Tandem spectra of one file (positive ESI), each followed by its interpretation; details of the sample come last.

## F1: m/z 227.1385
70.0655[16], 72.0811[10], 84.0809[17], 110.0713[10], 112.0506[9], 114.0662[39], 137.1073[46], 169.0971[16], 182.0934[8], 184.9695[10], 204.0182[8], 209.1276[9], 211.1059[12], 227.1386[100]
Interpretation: Likely formula C11H18N2O3 ([M+H]+, ion C11H19N2O3+). Likely class: Carboxylic acids and derivatives. This scan alone may not settle the call. tR 0.3 min.
Peak assignments: 70.0655 C4H8N+ (C7H11NO3 lost); 72.0811 C4H10N+ (C7H9NO3 lost); 84.0809 C5H10N+ (C6H9NO3 lost); 137.1073 C8H13N2+ (C3H6O3 lost); 169.0971 C8H13N2O2+ (C3H6O lost); 182.0934 C10H14O3+•; 209.1276 C11H17N2O2+ (H2O lost); 227.1386 C11H19N2O3+ precursor

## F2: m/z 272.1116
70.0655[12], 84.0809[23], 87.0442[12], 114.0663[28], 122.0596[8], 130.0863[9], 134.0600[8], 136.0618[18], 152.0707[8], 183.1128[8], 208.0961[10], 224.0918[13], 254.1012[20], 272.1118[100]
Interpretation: Best ion formula, uncertain: C10H19NNaO6+. This ion alone may not settle the call. tR 0.3 min.
Peak assignments: 70.0655 C4H8N+; 84.0809 C5H10N+ (C5H9NaO6 lost); 87.0442 C4H7O2+ (C6H12NNaO4 lost); 122.0596 C7H8NO+ (C3H11NaO5 lost); 130.0863 C6H12NO2+ (C4H7NaO4 lost); 134.0600 C8H8NO+ (C2H11NaO5 lost); 152.0707 C8H10NO2+ (C2H9NaO4 lost); 254.1012 C10H17NNaO5+ (H2O lost); 272.1118 C10H19NNaO6+ precursor

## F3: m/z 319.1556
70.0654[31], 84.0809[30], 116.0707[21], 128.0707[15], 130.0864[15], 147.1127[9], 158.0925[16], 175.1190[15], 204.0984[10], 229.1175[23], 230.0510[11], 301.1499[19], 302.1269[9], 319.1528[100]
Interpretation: Fragments with one fitting formula: 116.0707 C5H10NO2+, 84.0809 C5H10N+, 70.0654 C4H8N+. Often a marker: 84.0809 (lysine or pipecolate immonium), 70.0654 (proline immonium); isomers are possible. tR 0.3 min.

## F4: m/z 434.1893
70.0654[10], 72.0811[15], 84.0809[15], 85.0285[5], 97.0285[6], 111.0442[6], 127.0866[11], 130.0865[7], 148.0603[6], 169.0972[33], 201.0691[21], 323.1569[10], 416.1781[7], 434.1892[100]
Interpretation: Likely formula C17H31N5O4S2 ([M+H]+, ion C17H32N5O4S2+). Likely class: Carboxylic acids and derivatives. tR 0.3 min.
Peak assignments: 70.0654 C4H8N+; 72.0811 C4H10N+; 84.0809 C5H10N+; 85.0285 C4H5O2+; 97.0285 C5H5O2+; 111.0442 C6H7O2+; 127.0866 C6H11N2O+; 130.0865 C6H12NO2+; 148.0603 C5H10NO4+; 169.0972 C8H13N2O2+; 323.1569 C12H27N4O2S2+ (C5H5NO2 lost); 416.1781 C17H30N5O3S2+ (H2O lost); 434.1892 C17H32N5O4S2+ precursor

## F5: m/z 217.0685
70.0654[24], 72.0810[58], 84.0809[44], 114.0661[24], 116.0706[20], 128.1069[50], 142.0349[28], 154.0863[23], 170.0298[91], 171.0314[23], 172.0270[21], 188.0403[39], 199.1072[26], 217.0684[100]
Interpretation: Fragments with one fitting formula: 114.0661 C4H8N3O+, 70.0654 C4H8N+. Often a marker: 70.0654 (proline immonium); isomers are possible. tR 0.3 min.

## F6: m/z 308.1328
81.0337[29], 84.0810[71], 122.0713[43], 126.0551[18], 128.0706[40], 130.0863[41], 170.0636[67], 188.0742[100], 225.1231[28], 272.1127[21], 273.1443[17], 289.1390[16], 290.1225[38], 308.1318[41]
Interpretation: Best ion formula, uncertain: C12H22NO8+. This ion alone may not settle the call. tR 0.3 min.
Peak assignments: 81.0337 C5H5O+; 84.0810 C5H10N+; 126.0551 C6H8NO2+ (C6H14O6 lost); 128.0706 C6H10NO2+ (C6H12O6 lost); 130.0863 C6H12NO2+ (C6H10O6 lost); 272.1127 C12H18NO6+ (2 H2O lost); 290.1225 C12H20NO7+ (H2O lost); 308.1318 C12H22NO8+ precursor

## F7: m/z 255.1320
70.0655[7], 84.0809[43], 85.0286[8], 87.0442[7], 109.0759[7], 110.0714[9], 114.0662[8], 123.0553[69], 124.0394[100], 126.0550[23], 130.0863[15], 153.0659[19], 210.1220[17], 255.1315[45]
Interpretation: Likely formula C10H20N2O4 ([M+Na]+, ion C10H20N2NaO4+). This ion alone may not settle the call. tR 0.3 min.
Peak assignments: 70.0655 C4H8N+ (C6H12NNaO4 lost); 84.0809 C5H10N+ (C5H10NNaO4 lost); 85.0286 C4H5O2+ (C6H15N2NaO2 lost); 87.0442 C4H7O2+ (C6H13N2NaO2 lost); 109.0759 C6H9N2+ (C4H11NaO4 lost); 123.0553 C6H7N2O+ (C4H13NaO3 lost); 124.0394 C6H6NO2+ (C4H14NNaO2 lost); 126.0550 C6H8NO2+ (C4H12NNaO2 lost); 130.0863 C6H12NO2+ (C4H8NNaO2 lost); 153.0659 C7H9N2O2+ (C3H11NaO2 lost); 255.1315 C10H20N2NaO4+ precursor

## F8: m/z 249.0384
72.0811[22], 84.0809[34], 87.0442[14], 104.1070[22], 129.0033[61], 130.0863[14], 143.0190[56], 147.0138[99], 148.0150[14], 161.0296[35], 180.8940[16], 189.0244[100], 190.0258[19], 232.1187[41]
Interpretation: Fragments with one fitting formula: 87.0442 C4H7O2+, 72.0811 C4H10N+. tR 0.3 min.

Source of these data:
Sample origin: Mus musculus
Mass spectrometer: Q Exactive
Preparation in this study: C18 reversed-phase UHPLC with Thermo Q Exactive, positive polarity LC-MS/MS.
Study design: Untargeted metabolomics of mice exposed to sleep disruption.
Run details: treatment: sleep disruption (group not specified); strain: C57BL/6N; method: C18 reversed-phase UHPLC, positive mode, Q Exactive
Data set: ONR MouseStudy
